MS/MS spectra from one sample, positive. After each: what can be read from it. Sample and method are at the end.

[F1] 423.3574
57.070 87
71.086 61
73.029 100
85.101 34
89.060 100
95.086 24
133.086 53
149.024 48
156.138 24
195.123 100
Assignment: Fragments with one fitting formula: 95.086 C7H11+, 89.060 C4H9O2+, 85.101 C6H13+, 73.029 C3H5O2+, 71.086 C5H11+, 57.070 C4H9+. Formula: undetermined. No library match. RT 5.7 min.

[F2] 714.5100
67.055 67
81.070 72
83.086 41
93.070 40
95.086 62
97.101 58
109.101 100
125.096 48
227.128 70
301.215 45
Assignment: Ion formula probably C39H72NO10+. RT 5.7 min.
Assigned peaks: 301.215 = C20H29O2+; 227.128 = C12H19O4+; 125.096 = C8H13O+; 109.101 = C8H13+; 97.101 = C7H13+; 95.086 = C7H11+; 93.070 = C7H9+; 83.086 = C6H11+; 81.070 = C6H9+; 67.055 = C5H7+

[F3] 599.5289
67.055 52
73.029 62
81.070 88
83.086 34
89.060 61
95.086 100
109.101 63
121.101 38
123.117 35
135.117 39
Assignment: Fragments with one fitting formula: 135.117 C10H15+, 123.117 C9H15+, 121.101 C9H13+, 109.101 C8H13+, 95.086 C7H11+, 89.060 C4H9O2+, 83.086 C6H11+, 81.070 C6H9+, 73.029 C3H5O2+, 67.055 C5H7+. Formula: undetermined. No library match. RT 5.7 min.

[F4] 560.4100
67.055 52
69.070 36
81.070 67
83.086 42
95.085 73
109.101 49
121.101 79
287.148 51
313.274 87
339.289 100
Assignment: Fragments with one fitting formula: 121.101 C9H13+, 109.101 C8H13+, 95.085 C7H11+, 83.086 C6H11+, 81.070 C6H9+, 69.070 C5H9+, 67.055 C5H7+. Formula candidates: C34H58NO3S+ (score 0.20, explains 100%); C30H59NO6P+ (score 0.10, explains 96%). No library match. RT 5.7 min.

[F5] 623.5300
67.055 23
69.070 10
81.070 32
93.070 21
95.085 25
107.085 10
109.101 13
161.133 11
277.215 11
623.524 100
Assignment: Fragments with one fitting formula: 161.133 C12H17+, 109.101 C8H13+, 107.085 C8H11+, 95.085 C7H11+, 93.070 C7H9+, 81.070 C6H9+, 69.070 C5H9+, 67.055 C5H7+. Formula: undetermined. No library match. RT 5.8 min.

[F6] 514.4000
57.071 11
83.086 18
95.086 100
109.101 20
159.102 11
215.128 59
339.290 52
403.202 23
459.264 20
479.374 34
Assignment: Fragments with one fitting formula: 109.101 C8H13+, 95.086 C7H11+, 83.086 C6H11+, 57.071 C4H9+. Formula: undetermined. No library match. RT 5.9 min.

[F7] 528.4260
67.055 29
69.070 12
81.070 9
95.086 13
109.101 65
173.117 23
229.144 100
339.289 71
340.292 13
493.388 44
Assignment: C30H58NO6+; most likely C30H54O6 as [M+NH4]+. No structure assigned. Likely class: Glycerolipids. RT 5.9 min.
Assigned peaks: 493.388 = C30H53O5+; 339.289 = C21H39O3+; 229.144 = C12H21O4+; 173.117 = C9H17O3+; 109.101 = C8H13+; 95.086 = C7H11+; 81.070 = C6H9+; 69.070 = C5H9+; 67.055 = C5H7+

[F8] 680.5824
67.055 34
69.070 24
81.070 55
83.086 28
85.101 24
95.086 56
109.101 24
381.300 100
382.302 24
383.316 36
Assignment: Ion formula probably C41H78NO6+. RT 6.5 min.
Assigned peaks: 383.316 = C23H43O4+; 381.300 = C23H41O4+; 109.101 = C8H13+; 95.086 = C7H11+; 85.101 = C6H13+; 83.086 = C6H11+; 81.070 = C6H9+; 69.070 = C5H9+; 67.055 = C5H7+

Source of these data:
Instrument: Q Exactive
Preparation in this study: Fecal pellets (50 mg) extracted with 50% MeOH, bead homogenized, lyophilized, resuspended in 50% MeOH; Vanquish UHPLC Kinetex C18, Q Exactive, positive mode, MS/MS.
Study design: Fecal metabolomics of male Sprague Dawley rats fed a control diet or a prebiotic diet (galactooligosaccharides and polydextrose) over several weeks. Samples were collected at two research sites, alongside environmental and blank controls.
Run type: medium control
Material: bedding
Data set: ONR RatStudy
Repository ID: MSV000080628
